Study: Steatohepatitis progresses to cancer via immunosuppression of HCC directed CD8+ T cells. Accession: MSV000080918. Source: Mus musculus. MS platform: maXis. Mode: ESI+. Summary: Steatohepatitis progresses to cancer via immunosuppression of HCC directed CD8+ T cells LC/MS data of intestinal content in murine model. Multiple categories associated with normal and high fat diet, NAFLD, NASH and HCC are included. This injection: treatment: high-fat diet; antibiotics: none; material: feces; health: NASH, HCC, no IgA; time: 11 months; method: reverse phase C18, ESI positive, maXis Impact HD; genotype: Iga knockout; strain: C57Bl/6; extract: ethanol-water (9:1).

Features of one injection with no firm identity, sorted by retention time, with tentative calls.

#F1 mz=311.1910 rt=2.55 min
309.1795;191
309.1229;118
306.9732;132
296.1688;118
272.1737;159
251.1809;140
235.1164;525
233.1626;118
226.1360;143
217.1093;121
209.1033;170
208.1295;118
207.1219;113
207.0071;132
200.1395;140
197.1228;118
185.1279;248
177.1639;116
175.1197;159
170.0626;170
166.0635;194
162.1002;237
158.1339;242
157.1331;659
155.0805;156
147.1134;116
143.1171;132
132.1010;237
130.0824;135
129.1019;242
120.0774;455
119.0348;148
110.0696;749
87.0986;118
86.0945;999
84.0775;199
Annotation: Fragments with one fitting formula: 157.1331 C8H17N2O+, 129.1019 C6H13N2O+.

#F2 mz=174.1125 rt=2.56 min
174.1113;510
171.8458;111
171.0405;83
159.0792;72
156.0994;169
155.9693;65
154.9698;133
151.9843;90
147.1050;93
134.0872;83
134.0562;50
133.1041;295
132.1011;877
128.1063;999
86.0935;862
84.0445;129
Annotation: Ion C8H16NO3+, likely [M+H]+ of C8H15NO3; structure open. Class: Carboxylic acids and derivatives. A better scan would help confirm this.
Ranked candidates for C8H15NO3 [M+H]+: N-acetyl-l-leucine, CC(=O)NC(CC(C)C)C(=O)O (0.19) | N-Acetyl-allo-isoleucine, CCC(C)C(NC(C)=O)C(=O)O (0.04) | none of these (0.77)
Peaks: 174.1113: C8H16NO3+ precursor | 132.1011: C6H14NO2+ (C2H2O lost) | 128.1063: C7H14NO+ (CH2O2 lost) | 84.0445: C4H6NO+ (C4H10O2 lost)

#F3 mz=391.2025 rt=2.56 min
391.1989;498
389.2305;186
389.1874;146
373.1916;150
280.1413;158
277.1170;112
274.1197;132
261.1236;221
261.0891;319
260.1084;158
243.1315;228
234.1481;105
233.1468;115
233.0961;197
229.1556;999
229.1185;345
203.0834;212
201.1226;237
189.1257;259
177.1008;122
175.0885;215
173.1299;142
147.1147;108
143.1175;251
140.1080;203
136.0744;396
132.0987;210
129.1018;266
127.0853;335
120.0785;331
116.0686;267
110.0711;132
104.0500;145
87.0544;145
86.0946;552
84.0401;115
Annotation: Ion C16H31N4O5S+, likely [M+H]+ of C16H30N4O5S; structure open. A better scan would help confirm this.
Peaks: 391.1989: C16H31N4O5S+ precursor | 280.1413: C14H20N2O4+• | 274.1197: C11H20N3O3S+ | 261.1236: C14H17N2O3+ | 261.0891: C10H17N2O4S+ | 234.1481: C14H20NO2+ | 229.1556: C14H19N3+• | 229.1185: C10H17N2O4+ | 203.0834: C8H15N2O2S+ | 201.1226: C9H17N2O3+ | 189.1257: C11H15N3+• | 177.1008: C10H13N2O+ | 175.0885: C7H15N2OS+ | 143.1175: C7H15N2O+ | 136.0744: C8H10NO+ | 129.1018: C6H13N2O+ | 127.0853: C6H11N2O+ | 110.0711: C5H8N3+ | 104.0500: C7H6N+ | 87.0544: C3H7N2O+

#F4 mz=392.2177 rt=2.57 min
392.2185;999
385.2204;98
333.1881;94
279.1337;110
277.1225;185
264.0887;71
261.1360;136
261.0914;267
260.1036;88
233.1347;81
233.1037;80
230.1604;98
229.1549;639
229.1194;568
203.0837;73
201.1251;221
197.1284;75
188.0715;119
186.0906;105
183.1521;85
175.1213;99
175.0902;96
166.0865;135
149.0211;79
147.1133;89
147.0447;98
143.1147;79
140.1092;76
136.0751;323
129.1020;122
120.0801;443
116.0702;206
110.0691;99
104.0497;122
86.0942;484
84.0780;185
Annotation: Ion C20H30N3O5+, likely [M+H]+ of C20H29N3O5; structure open.
Ranked candidates for C20H29N3O5 [M+H]+: Tyr-Pro-Ile, CCC(C)C(NC(=O)C1CCCN1C(=O)C(N)Cc1ccc(O)cc1)C(=O)O (0.08) | Tyr-Pro-Leu, CC(C)CC(NC(=O)C1CCCN1C(=O)C(N)Cc1ccc(O)cc1)C(=O)O (0.07) | none of these (0.85)
Peaks: 392.2185: C20H30N3O5+ precursor | 279.1337: C14H19N2O4+ | 277.1225: C19H17O2+ | 261.1360: C15H19NO3+• | 260.1036: C15H16O4+• | 233.1037: C13H15NO3+• | 229.1549: C11H21N2O3+ | 229.1194: C13H15N3O+• | 203.0837: C16H11+ | 201.1251: C12H15N3+• | 197.1284: C10H17N2O2+ | 186.0906: C12H12NO+ | 166.0865: C9H12NO2+ | 136.0751: C8H10NO+ | 129.1020: C6H13N2O+ | 120.0801: C8H10N+ | 116.0702: C5H10NO2+ | 104.0497: C7H6N+

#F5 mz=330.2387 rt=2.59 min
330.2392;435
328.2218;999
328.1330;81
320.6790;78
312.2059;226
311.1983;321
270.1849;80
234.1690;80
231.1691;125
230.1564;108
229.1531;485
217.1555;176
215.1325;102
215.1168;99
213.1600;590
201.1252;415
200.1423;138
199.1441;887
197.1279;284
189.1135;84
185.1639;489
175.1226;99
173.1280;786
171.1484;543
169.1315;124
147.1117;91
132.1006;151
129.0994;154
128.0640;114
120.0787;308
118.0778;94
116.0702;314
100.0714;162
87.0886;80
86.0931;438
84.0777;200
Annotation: Ion C16H32N3O4+, likely [M+H]+ of C16H31N3O4; structure open.
Peaks: 330.2392: C16H32N3O4+ precursor | 234.1690: C11H24NO4+ (C5H8N2 lost) | 231.1691: C11H23N2O3+ (C5H9NO lost) | 229.1531: C11H21N2O3+ | 217.1555: C13H19N3+• | 213.1600: C11H21N2O2+ | 200.1423: C14H18N+ | 199.1441: C10H19N2O2+ | 197.1279: C10H17N2O2+ | 185.1639: C10H21N2O+ | 175.1226: C11H15N2+ | 173.1280: C8H17N2O2+ | 171.1484: C9H19N2O+ | 147.1117: C6H15N2O2+ | 132.1006: C6H14NO2+ | 116.0702: C5H10NO2+

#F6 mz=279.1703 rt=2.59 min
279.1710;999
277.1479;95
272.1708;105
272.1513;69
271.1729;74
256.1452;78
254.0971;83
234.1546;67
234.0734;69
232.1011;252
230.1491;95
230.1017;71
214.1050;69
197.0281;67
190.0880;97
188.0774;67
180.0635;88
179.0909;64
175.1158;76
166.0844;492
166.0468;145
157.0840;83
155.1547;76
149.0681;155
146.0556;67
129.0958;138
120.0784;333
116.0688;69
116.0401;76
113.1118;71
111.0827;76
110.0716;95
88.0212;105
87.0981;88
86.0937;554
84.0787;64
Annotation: Ion formula probably C15H23N2O3+.

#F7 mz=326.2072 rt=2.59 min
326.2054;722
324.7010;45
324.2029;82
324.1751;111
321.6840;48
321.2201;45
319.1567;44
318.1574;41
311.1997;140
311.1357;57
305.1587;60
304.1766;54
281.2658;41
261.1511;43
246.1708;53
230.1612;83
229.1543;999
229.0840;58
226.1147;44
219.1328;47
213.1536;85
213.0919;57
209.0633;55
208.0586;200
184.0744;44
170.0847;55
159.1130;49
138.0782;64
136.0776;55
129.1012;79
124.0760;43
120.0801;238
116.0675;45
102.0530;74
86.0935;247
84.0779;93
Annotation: Ion C16H28N3O4+, likely [M+H]+ of C16H27N3O4; structure open.
Ranked candidates: CC(C)C(NC(=O)C1CCN(C(=O)C2CCCN2)CC1)C(=O)O as [M+H]+ (0.14) | Bestatin, CC(C)CC(NC(=O)C(O)C(N)Cc1ccccc1)C(=O)O as [M+NH4]+ (0.13) | Pro-Pro-Leu, CC(C)CC(NC(=O)C1CCCN1C(=O)C1CCCN1)C(=O)O as [M+H]+ (0.05) | Pro-Pro-Ile, CCC(C)C(NC(=O)C1CCCN1C(=O)C1CCCN1)C(=O)O as [M+H]+ (0.05) | none of these (0.63)
Peaks: 326.2054: C16H28N3O4+ precursor | 229.1543: C11H21N2O3+ (C5H7NO lost) | 219.1328: C9H19N2O4+ | 159.1130: C7H15N2O2+ | 129.1012: C6H13N2O+ | 124.0760: C7H10NO+ | 120.0801: C8H10N+

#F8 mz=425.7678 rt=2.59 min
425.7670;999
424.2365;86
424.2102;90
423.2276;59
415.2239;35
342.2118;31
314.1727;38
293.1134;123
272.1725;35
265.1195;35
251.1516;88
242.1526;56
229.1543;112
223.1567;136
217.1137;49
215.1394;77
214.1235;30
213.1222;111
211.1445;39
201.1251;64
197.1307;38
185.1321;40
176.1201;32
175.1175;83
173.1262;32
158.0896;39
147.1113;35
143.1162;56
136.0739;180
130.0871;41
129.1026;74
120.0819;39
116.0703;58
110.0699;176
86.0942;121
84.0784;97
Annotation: Fragments with one fitting formula: 129.1026 C6H13N2O+, 116.0703 C5H10NO2+.

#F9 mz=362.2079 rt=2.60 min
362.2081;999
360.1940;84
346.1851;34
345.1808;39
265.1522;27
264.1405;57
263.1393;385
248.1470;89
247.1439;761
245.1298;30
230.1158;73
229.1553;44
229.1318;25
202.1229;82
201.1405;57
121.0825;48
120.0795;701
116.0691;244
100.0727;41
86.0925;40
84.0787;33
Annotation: Ion C19H28N3O4+, likely [M+H]+ of C19H27N3O4; structure open. A better scan would help confirm this.
Peaks: 362.2081: C19H28N3O4+ precursor | 345.1808: C19H25N2O4+ (NH3 lost) | 263.1393: C14H19N2O3+ (C5H9NO lost) | 247.1439: C14H19N2O2+ | 230.1158: C14H16NO2+ | 202.1229: C13H16NO+ | 120.0795: C8H10N+

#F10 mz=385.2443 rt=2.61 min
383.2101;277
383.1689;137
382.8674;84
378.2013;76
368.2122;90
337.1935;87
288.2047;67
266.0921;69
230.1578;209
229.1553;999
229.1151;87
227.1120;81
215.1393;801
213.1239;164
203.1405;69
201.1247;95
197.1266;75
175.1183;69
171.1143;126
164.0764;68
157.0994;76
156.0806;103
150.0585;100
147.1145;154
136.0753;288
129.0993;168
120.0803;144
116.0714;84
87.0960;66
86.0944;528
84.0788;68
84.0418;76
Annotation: Composition C18H33N4O5+; not identified further. A better scan would help confirm this.

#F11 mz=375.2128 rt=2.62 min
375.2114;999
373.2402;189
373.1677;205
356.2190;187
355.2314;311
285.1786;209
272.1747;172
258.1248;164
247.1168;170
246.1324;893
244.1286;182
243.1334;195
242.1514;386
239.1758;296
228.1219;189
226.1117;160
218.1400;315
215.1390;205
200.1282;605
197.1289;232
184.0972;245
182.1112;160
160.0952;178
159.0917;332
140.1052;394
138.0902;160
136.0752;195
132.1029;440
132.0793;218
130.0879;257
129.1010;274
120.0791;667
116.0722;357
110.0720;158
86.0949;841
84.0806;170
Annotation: Composition C17H31N2O7+; not identified further. A better scan would help confirm this.

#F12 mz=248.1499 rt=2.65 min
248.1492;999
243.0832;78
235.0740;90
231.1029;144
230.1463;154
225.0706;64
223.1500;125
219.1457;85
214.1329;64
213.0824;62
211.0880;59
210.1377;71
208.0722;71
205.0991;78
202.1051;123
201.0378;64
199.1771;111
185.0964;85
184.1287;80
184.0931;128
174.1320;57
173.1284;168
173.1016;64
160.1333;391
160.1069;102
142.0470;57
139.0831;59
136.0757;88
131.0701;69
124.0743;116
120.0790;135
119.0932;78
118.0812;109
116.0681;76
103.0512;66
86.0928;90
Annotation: Ion formula probably C11H22NO5+. A better scan would help confirm this.

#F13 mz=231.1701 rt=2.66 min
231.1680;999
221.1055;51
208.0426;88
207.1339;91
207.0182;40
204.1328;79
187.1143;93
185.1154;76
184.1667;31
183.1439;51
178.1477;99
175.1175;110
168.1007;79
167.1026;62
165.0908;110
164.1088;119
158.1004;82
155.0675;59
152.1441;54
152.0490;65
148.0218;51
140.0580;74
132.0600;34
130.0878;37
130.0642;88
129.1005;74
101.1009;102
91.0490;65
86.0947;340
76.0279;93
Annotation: Composition C11H23N2O3+; not identified further. A better scan would help confirm this.

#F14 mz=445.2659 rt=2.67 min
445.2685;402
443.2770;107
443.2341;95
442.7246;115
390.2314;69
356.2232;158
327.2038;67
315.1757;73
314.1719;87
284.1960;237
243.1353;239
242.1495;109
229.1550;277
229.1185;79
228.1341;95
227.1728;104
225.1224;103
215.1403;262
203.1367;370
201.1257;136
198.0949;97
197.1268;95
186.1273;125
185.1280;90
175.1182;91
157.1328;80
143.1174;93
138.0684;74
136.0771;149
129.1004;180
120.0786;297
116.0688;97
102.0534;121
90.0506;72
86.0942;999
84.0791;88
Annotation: Ion formula probably C20H37N4O7+. A better scan would help confirm this.

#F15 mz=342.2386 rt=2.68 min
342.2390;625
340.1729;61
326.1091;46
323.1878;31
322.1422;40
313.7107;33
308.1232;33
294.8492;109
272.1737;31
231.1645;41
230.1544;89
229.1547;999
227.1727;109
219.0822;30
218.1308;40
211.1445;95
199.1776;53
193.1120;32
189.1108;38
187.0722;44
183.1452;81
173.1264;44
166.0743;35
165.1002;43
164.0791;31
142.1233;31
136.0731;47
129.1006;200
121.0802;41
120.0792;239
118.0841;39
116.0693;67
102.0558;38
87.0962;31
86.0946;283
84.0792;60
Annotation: Tentatively diprotin A, CCC(C)C(N)C(=O)N1CCCC1C(=O)NC(C(=O)O)C(C)CC or a related isomer (C17H31N3O4, [M+H]+). A better scan would help confirm this.
Ranked candidates for C17H31N3O4 [M+H]+: diprotin A, CCC(C)C(N)C(=O)N1CCCC1C(=O)NC(C(=O)O)C(C)CC (0.29) | Leu-Pro-Ile, CCC(C)C(NC(=O)C1CCCN1C(=O)C(N)CC(C)C)C(=O)O (0.04) | Ile-Pro-Leu, CCC(C)C(N)C(=O)N1CCCC1C(=O)NC(CC(C)C)C(=O)O (0.03) | none of these (0.64)
Peaks: 342.2390: C17H32N3O4+ precursor | 229.1547: C11H21N2O3+ | 211.1445: C11H19N2O2+ | 116.0693: C5H10NO2+

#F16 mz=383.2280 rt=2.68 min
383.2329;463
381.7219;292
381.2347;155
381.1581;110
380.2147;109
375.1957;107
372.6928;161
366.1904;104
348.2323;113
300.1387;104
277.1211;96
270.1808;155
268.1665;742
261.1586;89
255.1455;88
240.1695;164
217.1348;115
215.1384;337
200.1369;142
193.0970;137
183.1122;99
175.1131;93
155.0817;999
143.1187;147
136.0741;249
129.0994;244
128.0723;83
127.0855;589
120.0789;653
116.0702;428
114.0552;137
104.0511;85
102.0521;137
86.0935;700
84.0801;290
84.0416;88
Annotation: Ion C18H31N4O5+, likely [M+H]+ of C18H30N4O5; structure open.
Peaks: 270.1808: C13H24N3O3+ | 261.1586: C15H21N2O2+ | 240.1695: C12H22N3O2+ | 215.1384: C10H19N2O3+ | 193.0970: C10H13N2O2+ | 183.1122: C9H15N2O2+ | 155.0817: C7H11N2O2+ | 136.0741: C6H8N4+• | 127.0855: C6H11N2O+ | 116.0702: C5H10NO2+ | 114.0552: C5H8NO2+ | 84.0801: C5H10N+
